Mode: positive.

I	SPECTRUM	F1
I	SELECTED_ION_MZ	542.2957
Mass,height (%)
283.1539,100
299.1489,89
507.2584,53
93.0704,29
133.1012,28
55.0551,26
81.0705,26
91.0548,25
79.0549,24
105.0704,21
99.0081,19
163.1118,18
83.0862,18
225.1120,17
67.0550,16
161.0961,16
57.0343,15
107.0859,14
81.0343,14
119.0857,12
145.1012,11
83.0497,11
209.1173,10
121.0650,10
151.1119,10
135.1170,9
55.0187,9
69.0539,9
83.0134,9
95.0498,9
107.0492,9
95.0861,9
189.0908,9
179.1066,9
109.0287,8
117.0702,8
Best ion formula, uncertain: C27H44NO10+. Estimated probability 0.89. Collision energy 27.5.
Annotated peaks: 299.1489 C15H23O6+; 283.1539 C15H23O5+; 225.1120 C12H17O4+; 209.1173 C12H17O3+; 189.0908 C12H13O2+; 179.1066 C11H15O2+; 163.1118 C11H15O+; 161.0961 C11H13O+; 151.1119 C10H15O+; 145.1012 C11H13+; 135.1170 C10H15+; 133.1012 C10H13+; 121.0650 C8H9O+; 119.0857 C9H11+; 117.0702 C9H9+; 109.0287 C6H5O2+; 107.0859 C8H11+; 107.0492 C7H7O+; 105.0704 C8H9+; 99.0081 C4H3O3+; 95.0861 C7H11+; 95.0498 C6H7O+; 93.0704 C7H9+; 91.0548 C7H7+; 83.0862 C6H11+; 83.0497 C5H7O+; 83.0134 C4H3O2+; 81.0705 C6H9+; 81.0343 C5H5O+; 79.0549 C6H7+; 67.0550 C5H7+; 57.0343 C3H5O+; 55.0551 C4H7+; 55.0187 C3H3O+

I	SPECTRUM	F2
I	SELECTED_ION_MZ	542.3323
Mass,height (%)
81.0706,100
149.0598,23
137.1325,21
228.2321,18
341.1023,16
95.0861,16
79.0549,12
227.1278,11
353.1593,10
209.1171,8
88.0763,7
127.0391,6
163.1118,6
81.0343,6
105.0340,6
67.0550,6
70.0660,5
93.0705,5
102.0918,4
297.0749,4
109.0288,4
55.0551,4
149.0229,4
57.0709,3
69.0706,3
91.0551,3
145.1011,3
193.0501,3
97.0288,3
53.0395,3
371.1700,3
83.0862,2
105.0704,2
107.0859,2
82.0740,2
Best ion formula, uncertain: C28H48NO9+. Estimated probability 0.63. Collision energy 27.5.
Annotated peaks: 353.1593 C18H25O7+ (loss of C10H23NO2); 228.2321 C14H30NO+; 227.1278 C12H19O4+; 209.1171 C12H17O3+; 163.1118 C11H15O+; 149.0598 C9H9O2+; 137.1325 C10H17+; 127.0391 C6H7O3+; 105.0340 C7H5O+; 102.0918 C5H12NO+; 95.0861 C7H11+; 93.0705 C7H9+; 88.0763 C4H10NO+; 81.0706 C6H9+; 81.0343 C5H5O+; 79.0549 C6H7+; 70.0660 C4H8N+; 67.0550 C5H7+

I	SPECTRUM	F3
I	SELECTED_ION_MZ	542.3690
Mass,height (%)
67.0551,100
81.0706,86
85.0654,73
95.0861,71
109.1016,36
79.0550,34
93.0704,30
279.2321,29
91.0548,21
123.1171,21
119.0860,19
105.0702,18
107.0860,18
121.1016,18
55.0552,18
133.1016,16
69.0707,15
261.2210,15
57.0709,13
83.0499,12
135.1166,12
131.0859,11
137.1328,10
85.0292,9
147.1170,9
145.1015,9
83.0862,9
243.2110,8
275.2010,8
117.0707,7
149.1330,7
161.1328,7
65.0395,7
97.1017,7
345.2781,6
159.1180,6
C29H52NO8+; most likely C29H48O8 as [M+NH4]+. No structure assigned. Estimated probability 0.89. Collision energy 27.5.
Annotated peaks: 279.2321 C18H31O2+; 275.2010 C18H27O2+; 261.2210 C18H29O+; 243.2110 C18H27+; 161.1328 C12H17+; 159.1180 C12H15+; 149.1330 C11H17+; 147.1170 C11H15+; 145.1015 C11H13+; 137.1328 C10H17+; 135.1166 C10H15+; 133.1016 C10H13+; 131.0859 C10H11+; 123.1171 C9H15+; 121.1016 C9H13+; 119.0860 C9H11+; 117.0707 C9H9+; 109.1016 C8H13+; 107.0860 C8H11+; 105.0702 C8H9+; 97.1017 C7H13+; 95.0861 C7H11+; 93.0704 C7H9+; 91.0548 C7H7+; 85.0654 C5H9O+; 85.0292 C4H5O2+; 83.0862 C6H11+; 83.0499 C5H7O+; 81.0706 C6H9+; 79.0550 C6H7+; 69.0707 C5H9+; 67.0551 C5H7+; 65.0395 C5H5+; 57.0709 C4H9+; 55.0552 C4H7+

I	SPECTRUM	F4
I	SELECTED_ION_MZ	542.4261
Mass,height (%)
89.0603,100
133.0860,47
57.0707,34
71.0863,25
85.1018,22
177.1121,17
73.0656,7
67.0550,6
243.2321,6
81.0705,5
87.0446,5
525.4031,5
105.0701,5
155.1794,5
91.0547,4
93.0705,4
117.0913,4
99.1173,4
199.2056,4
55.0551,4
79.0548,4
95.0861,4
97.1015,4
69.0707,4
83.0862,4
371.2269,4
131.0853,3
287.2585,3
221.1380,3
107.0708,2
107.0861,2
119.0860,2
[M+NH4]+ of C27H56O9; a weak lead is CCCCCCCCCCCOCCOCCOCCOCCOCCOCCOCCOCCO or something close to it. Class: Organooxygen compounds. Estimated probability 0.51. Collision energy 27.5.
Possible structures for C27H56O9 [M+NH4]+ (probability): CCCCCCCCCCCOCCOCCOCCOCCOCCOCCOCCOCCO, p=0.42; none of these, p=0.58
Annotated peaks: 243.2321 C15H31O2+; 199.2056 C13H27O+; 177.1121 C8H17O4+; 155.1794 C11H23+; 133.0860 C6H13O3+; 117.0913 C6H13O2+; 105.0701 C8H9+; 99.1173 C7H15+; 93.0705 C7H9+; 91.0547 C7H7+; 89.0603 C4H9O2+; 87.0446 C4H7O2+; 85.1018 C6H13+; 81.0705 C6H9+; 73.0656 C4H9O+; 71.0863 C5H11+; 67.0550 C5H7+; 57.0707 C4H9+; 55.0551 C4H7+

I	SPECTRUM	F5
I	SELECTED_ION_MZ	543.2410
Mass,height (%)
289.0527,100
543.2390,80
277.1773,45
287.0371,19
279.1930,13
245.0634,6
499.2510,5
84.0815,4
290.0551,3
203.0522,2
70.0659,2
No confident match or formula. Collision energy 27.5.

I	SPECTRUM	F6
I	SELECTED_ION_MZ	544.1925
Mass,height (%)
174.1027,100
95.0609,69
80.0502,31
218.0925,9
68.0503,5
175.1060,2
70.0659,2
Low-mass fragments fit 174.1027 C10H12N3+, 95.0609 C5H7N2+, 80.0502 C5H6N+. Ranked ion formulas (unconfirmed): C26H30N3O10+, score 0.32. Collision energy 27.5.

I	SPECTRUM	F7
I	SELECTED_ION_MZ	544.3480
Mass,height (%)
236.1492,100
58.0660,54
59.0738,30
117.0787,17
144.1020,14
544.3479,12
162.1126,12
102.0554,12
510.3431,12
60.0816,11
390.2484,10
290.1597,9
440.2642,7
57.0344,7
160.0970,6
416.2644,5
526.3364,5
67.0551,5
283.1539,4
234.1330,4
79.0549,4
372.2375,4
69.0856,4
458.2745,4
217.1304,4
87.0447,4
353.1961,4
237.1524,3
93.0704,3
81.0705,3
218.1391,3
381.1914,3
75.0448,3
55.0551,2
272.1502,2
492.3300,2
Low-mass fragments fit 162.1126 C7H16NO3+, 160.0970 C7H14NO3+, 144.1020 C7H14NO2+, 102.0554 C4H8NO2+. Collision energy 27.5.

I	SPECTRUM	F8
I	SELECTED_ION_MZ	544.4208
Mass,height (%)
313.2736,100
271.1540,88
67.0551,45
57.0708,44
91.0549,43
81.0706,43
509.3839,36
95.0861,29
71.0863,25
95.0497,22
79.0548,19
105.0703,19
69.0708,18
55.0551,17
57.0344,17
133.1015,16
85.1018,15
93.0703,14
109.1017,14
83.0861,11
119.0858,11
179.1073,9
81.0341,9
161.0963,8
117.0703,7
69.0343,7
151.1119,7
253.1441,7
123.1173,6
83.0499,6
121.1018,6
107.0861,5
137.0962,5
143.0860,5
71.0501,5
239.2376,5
Best ion formula, uncertain: C30H58NO7+. Estimated probability 0.60. Collision energy 27.5.
Annotated peaks: 509.3839 C30H53O6+ (loss of H2O + NH3); 313.2736 C19H37O3+; 271.1540 C14H23O5+; 253.1441 C14H21O4+; 239.2376 C16H31O+; 179.1073 C11H15O2+; 161.0963 C11H13O+; 151.1119 C10H15O+; 143.0860 C11H11+; 137.0962 C9H13O+; 133.1015 C10H13+; 123.1173 C9H15+; 121.1018 C9H13+; 119.0858 C9H11+; 117.0703 C9H9+; 109.1017 C8H13+; 107.0861 C8H11+; 105.0703 C8H9+; 95.0861 C7H11+; 95.0497 C6H7O+; 93.0703 C7H9+; 91.0549 C7H7+; 85.1018 C6H13+; 83.0861 C6H11+; 83.0499 C5H7O+; 81.0706 C6H9+; 81.0341 C5H5O+; 79.0548 C6H7+; 71.0863 C5H11+; 71.0501 C4H7O+; 69.0708 C5H9+; 69.0343 C4H5O+; 67.0551 C5H7+; 57.0708 C4H9+; 57.0344 C3H5O+; 55.0551 C4H7+

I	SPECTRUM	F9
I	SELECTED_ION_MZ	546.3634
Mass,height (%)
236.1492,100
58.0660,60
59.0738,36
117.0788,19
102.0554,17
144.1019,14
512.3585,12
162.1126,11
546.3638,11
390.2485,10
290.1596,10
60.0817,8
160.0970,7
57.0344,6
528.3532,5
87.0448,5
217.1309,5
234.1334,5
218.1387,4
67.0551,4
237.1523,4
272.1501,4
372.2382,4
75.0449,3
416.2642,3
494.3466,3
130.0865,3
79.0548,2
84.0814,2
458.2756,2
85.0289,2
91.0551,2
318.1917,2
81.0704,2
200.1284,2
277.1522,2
C28H52NO9+; most likely C28H51NO9 as [M+H]+. No structure assigned. Estimated probability 0.85. Collision energy 27.5.
Annotated peaks: 546.3638 C28H52NO9+ (precursor); 528.3532 C28H50NO8+ (loss of H2O); 390.2485 C19H36NO7+ (loss of C9H16O2); 290.1596 C13H24NO6+; 236.1492 C10H22NO5+; 234.1334 C10H20NO5+; 218.1387 C10H20NO4+; 162.1126 C7H16NO3+; 160.0970 C7H14NO3+; 144.1019 C7H14NO2+; 102.0554 C4H8NO2+; 87.0448 C4H7O2+; 60.0817 C3H10N+; 58.0660 C3H8N+; 57.0344 C3H5O+

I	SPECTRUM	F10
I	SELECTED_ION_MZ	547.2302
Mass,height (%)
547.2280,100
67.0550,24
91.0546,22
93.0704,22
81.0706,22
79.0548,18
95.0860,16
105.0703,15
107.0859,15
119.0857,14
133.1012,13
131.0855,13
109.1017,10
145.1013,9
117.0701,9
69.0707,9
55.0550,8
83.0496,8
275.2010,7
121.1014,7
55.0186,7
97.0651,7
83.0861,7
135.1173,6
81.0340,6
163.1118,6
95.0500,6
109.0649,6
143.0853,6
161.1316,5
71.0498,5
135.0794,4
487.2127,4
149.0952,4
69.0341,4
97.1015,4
Low-mass fragments fit 163.1118 C11H15O+, 145.1013 C11H13+, 135.1173 C10H15+, 133.1012 C10H13+, 131.0855 C10H11+, 121.1014 C9H13+, 119.0857 C9H11+, 117.0701 C9H9+, 109.1017 C8H13+, 109.0649 C7H9O+, 107.0859 C8H11+, 105.0703 C8H9+, 97.1015 C7H13+, 97.0651 C6H9O+, 95.0860 C7H11+, 95.0500 C6H7O+, 93.0704 C7H9+, 91.0546 C7H7+, 83.0861 C6H11+, 83.0496 C5H7O+, 81.0706 C6H9+, 81.0340 C5H5O+, 79.0548 C6H7+, 71.0498 C4H7O+, 69.0341 C4H5O+. Often a marker: 91.0546 (benzyl or tropylium); isomers are possible. Collision energy 27.5.

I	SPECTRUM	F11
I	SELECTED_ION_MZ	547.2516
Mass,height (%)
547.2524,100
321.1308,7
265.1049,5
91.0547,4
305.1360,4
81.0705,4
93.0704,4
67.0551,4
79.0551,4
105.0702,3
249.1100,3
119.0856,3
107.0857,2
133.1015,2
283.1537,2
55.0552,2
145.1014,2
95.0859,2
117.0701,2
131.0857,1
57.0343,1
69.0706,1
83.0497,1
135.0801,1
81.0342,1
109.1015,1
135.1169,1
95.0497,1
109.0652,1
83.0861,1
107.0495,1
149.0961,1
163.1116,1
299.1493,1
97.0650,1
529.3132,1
Best ion formula, uncertain: C27H40NaO10+. Estimated probability 0.88. Collision energy 27.5.
Annotated peaks: 547.2524 C27H40NaO10+ (precursor); 321.1308 C15H22NaO6+; 305.1360 C15H22NaO5+; 299.1493 C15H23O6+; 265.1049 C12H18NaO5+; 249.1100 C12H18NaO4+; 163.1116 C11H15O+; 149.0961 C10H13O+; 145.1014 C11H13+; 135.1169 C10H15+; 135.0801 C9H11O+; 133.1015 C10H13+; 131.0857 C10H11+; 119.0856 C9H11+; 117.0701 C9H9+; 109.1015 C8H13+; 109.0652 C7H9O+; 107.0857 C8H11+; 107.0495 C7H7O+; 105.0702 C8H9+; 97.0650 C6H9O+; 95.0859 C7H11+; 95.0497 C6H7O+; 93.0704 C7H9+; 91.0547 C7H7+; 83.0861 C6H11+; 83.0497 C5H7O+; 81.0705 C6H9+; 81.0342 C5H5O+; 79.0551 C6H7+; 69.0706 C5H9+; 67.0551 C5H7+; 57.0343 C3H5O+; 55.0552 C4H7+

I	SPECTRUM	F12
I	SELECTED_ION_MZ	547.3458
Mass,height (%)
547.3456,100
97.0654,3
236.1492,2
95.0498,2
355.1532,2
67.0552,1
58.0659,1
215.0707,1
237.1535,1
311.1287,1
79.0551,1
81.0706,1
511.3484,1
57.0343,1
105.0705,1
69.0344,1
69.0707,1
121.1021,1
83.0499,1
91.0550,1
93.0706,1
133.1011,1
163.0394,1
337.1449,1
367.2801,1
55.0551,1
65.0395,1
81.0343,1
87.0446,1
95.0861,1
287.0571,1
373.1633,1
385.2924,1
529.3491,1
Low-mass fragments fit 133.1011 C10H13+, 121.1021 C9H13+, 105.0705 C8H9+, 97.0654 C6H9O+, 95.0861 C7H11+, 95.0498 C6H7O+, 93.0706 C7H9+, 91.0550 C7H7+, 87.0446 C4H7O2+, 83.0499 C5H7O+, 81.0706 C6H9+. Often a marker: 91.0550 (benzyl or tropylium); isomers are possible. Collision energy 27.5.

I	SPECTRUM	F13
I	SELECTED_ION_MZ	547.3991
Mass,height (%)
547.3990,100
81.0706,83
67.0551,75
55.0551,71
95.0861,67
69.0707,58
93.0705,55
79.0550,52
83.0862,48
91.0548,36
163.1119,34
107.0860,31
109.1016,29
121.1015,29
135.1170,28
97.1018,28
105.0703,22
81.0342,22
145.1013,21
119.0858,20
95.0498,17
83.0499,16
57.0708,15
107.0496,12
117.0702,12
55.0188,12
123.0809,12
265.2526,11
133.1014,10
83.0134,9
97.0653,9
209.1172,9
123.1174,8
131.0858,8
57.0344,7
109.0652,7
Best ion formula, uncertain: C33H55O6+. Estimated probability 0.85. Collision energy 27.5.
Annotated peaks: 547.3990 C33H55O6+ (precursor); 265.2526 C18H33O+; 209.1172 C12H17O3+; 163.1119 C11H15O+; 145.1013 C11H13+; 135.1170 C10H15+; 133.1014 C10H13+; 131.0858 C10H11+; 123.1174 C9H15+; 123.0809 C8H11O+; 121.1015 C9H13+; 119.0858 C9H11+; 117.0702 C9H9+; 109.1016 C8H13+; 109.0652 C7H9O+; 107.0860 C8H11+; 107.0496 C7H7O+; 105.0703 C8H9+; 97.1018 C7H13+; 97.0653 C6H9O+; 95.0861 C7H11+; 95.0498 C6H7O+; 93.0705 C7H9+; 91.0548 C7H7+; 83.0862 C6H11+; 83.0499 C5H7O+; 83.0134 C4H3O2+; 81.0706 C6H9+; 81.0342 C5H5O+; 79.0550 C6H7+; 69.0707 C5H9+; 67.0551 C5H7+; 57.0708 C4H9+; 57.0344 C3H5O+; 55.0551 C4H7+; 55.0188 C3H3O+

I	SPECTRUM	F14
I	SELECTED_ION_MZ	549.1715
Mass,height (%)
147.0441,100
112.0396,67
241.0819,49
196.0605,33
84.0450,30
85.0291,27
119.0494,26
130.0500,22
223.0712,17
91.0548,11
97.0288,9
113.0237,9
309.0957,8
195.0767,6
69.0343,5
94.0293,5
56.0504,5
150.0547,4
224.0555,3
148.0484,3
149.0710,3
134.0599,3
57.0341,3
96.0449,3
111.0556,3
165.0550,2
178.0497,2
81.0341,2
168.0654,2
C25H29N2O12+; most likely C25H25NO12 as [M+NH4]+. No structure assigned. Estimated probability 0.72. Collision energy 27.5.
Annotated peaks: 241.0819 C10H13N2O5+; 223.0712 C10H11N2O4+; 196.0605 C9H10NO4+; 195.0767 C9H11N2O3+; 147.0441 C9H7O2+; 130.0500 C5H8NO3+; 119.0494 C8H7O+; 113.0237 C5H5O3+; 112.0396 C5H6NO2+; 97.0288 C5H5O2+; 94.0293 C5H4NO+; 91.0548 C7H7+; 85.0291 C4H5O2+; 84.0450 C4H6NO+; 69.0343 C4H5O+; 56.0504 C3H6N+

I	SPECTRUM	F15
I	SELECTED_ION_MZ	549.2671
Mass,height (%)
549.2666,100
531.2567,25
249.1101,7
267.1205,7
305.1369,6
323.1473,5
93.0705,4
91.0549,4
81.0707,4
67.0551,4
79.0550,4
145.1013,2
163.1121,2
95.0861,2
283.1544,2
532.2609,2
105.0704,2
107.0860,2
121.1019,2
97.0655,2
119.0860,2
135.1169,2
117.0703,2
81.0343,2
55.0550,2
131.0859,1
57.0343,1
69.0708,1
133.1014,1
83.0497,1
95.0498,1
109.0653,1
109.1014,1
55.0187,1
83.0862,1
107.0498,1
Best ion formula, uncertain: C27H42NaO10+. Estimated probability 0.79. Collision energy 27.5.
Annotated peaks: 549.2666 C27H42NaO10+ (precursor); 531.2567 C27H40NaO9+ (loss of H2O); 323.1473 C15H24NaO6+; 305.1369 C15H22NaO5+; 283.1544 C15H23O5+; 267.1205 C12H20NaO5+; 249.1101 C12H18NaO4+; 163.1121 C11H15O+; 145.1013 C11H13+; 135.1169 C10H15+; 133.1014 C10H13+; 131.0859 C10H11+; 121.1019 C9H13+; 119.0860 C9H11+; 117.0703 C9H9+; 109.1014 C8H13+; 109.0653 C7H9O+; 107.0860 C8H11+; 105.0704 C8H9+; 97.0655 C6H9O+; 95.0861 C7H11+; 95.0498 C6H7O+; 93.0705 C7H9+; 91.0549 C7H7+; 83.0497 C5H7O+; 81.0707 C6H9+; 81.0343 C5H5O+; 79.0550 C6H7+; 69.0708 C5H9+; 67.0551 C5H7+; 57.0343 C3H5O+; 55.0550 C4H7+

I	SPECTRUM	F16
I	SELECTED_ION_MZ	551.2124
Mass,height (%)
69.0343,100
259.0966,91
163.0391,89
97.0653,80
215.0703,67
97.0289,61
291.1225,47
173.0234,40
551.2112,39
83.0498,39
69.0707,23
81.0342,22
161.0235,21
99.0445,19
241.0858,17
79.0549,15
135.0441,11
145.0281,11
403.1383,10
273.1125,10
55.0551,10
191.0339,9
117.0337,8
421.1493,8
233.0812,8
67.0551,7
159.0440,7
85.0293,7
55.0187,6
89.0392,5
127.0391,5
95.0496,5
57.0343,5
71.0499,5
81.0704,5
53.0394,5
Best ion formula, uncertain: C27H35O12+. Estimated probability 0.84. Collision energy 27.5.
Annotated peaks: 551.2112 C27H35O12+ (precursor); 421.1493 C21H25O9+ (loss of C6H10O3); 291.1225 C16H19O5+; 273.1125 C16H17O4+; 259.0966 C15H15O4+; 241.0858 C15H13O3+; 233.0812 C13H13O4+; 215.0703 C13H11O3+; 191.0339 C10H7O4+; 163.0391 C9H7O3+; 161.0235 C9H5O3+; 159.0440 C10H7O2+; 145.0281 C9H5O2+; 135.0441 C8H7O2+; 127.0391 C6H7O3+; 117.0337 C8H5O+; 99.0445 C5H7O2+; 97.0653 C6H9O+; 97.0289 C5H5O2+; 95.0496 C6H7O+; 89.0392 C7H5+; 85.0293 C4H5O2+; 83.0498 C5H7O+; 81.0704 C6H9+; 81.0342 C5H5O+; 79.0549 C6H7+; 71.0499 C4H7O+; 69.0707 C5H9+; 69.0343 C4H5O+; 67.0551 C5H7+; 57.0343 C3H5O+; 55.0551 C4H7+; 55.0187 C3H3O+; 53.0394 C4H5+

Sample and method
Organism listed for the study: Lygodium japonicum
MS platform: Q Exactive
Project: Reference metabolome of Lygodium japonicum, several tissues, redundant spectra removed
